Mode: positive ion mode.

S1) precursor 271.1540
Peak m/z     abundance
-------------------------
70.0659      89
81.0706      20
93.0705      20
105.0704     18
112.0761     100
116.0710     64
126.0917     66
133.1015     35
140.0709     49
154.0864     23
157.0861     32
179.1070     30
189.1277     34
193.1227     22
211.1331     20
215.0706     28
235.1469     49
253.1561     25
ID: Neutral losses: C2H4O2 to 211.1331. Small ions: 133.1015 C10H13+, 112.0761 C6H10NO+, 105.0704 C8H9+, 93.0705 C7H9+, 81.0706 C6H9+, 70.0659 C4H8N+. Often a marker: 70.0659 (proline immonium); isomers are possible. Retention 10.2 min.

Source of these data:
Source: Mus musculus
Acquired on: Q-Exactive
Study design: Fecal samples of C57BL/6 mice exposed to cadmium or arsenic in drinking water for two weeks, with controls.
Time: 2 weeks exposure
Material: feces
Method: nanoLC Q-Exactive positive DDA
Medium: drinking water
Strain: C57BL/6
Study: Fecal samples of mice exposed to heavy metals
